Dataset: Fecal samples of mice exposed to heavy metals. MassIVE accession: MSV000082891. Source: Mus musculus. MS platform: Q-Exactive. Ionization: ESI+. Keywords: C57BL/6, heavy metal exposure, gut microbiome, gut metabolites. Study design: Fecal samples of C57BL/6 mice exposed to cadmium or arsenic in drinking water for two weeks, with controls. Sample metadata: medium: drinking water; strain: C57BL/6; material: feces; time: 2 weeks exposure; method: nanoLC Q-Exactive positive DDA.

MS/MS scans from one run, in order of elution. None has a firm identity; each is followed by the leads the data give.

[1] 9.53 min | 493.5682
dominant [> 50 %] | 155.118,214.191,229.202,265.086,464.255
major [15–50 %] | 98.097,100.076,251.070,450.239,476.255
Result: By mass alone: 100.076 C5H10NO+, 98.097 C6H12N+.

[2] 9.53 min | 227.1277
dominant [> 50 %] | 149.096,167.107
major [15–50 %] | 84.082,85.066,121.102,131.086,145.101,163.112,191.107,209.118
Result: Precursor loses H2O to 209.118, 2 H2O to 191.107, C2H4O2 to 167.107, CH2O2 + H2O to 163.112. By mass alone: 121.102 C9H13+, 85.066 C5H9O+, 84.082 C5H10N+. Possible markers: 84.082 (lysine or pipecolate immonium).

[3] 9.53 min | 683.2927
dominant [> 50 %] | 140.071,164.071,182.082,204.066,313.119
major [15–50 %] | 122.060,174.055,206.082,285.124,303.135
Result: By mass alone: 122.060 C7H8NO+.

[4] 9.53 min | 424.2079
dominant [> 50 %] | 86.097 [C5H12N+],136.076 [C8H10NO+],166.087 [C9H12NO2+]
major [15–50 %] | 70.066 [C4H8N+],84.081 [C5H10N+],120.081 [C8H10N+],283.129 [C13H19N2O5+]
minor [4–15 %] | 116.071 [C5H10NO2+],213.124 [C10H17N2O3+],237.124 [C12H17N2O3+]
Result: [M+H]+ of C20H29N3O7; a weak lead is Tyr-Leu-Glu, CC(C)CC(NC(=O)C(N)Cc1ccc(O)cc1)C(=O)NC(CCC(=O)O)C(=O)O or something close to it. (p = 0.51)

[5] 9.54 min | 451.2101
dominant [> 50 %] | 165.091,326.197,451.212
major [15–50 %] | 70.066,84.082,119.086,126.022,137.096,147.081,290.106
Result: By mass alone: 119.086 C9H11+, 84.082 C5H10N+, 70.066 C4H8N+. Possible markers: 84.082 (lysine or pipecolate immonium), 70.066 (proline immonium).

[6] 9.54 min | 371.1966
dominant [> 50 %] | 89.060
major [15–50 %] | 60.082 [C3H10N+],121.065 [C8H9O+],133.086,206.082 [C11H12NO3+],371.195 [C21H27N2O4+ (precursor)]
minor [4–15 %] | 84.082 [C5H10N+],91.058,107.050 [C7H7O+],285.010
Result: Likely formula C21H26N2O4 ([M+H]+, ion C21H27N2O4+). (p = 0.74).
Ranked candidates for C21H26N2O4 [M+H]+: C[N+](C)(C)C(Cc1ccc(O)cc1)C(=O)NC(Cc1ccccc1)C(=O)[O-] (in silico): 0.12; none of these: 0.88

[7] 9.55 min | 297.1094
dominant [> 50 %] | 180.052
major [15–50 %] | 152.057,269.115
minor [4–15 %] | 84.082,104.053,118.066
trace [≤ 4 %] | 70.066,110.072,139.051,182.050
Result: Formula candidates: C14H21N2OS2+ (score 0.24, explains 79%). Precursor loses CO to 269.115. By mass alone: 118.066 C8H8N+, 84.082 C5H10N+.

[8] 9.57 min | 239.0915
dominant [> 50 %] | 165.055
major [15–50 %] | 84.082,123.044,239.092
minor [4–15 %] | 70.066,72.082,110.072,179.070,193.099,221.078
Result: By mass alone: 123.044 C7H7O2+, 110.072 C5H8N3+, 84.082 C5H10N+, 72.082 C4H10N+, 70.066 C4H8N+. Possible markers: 84.082 (lysine or pipecolate immonium).
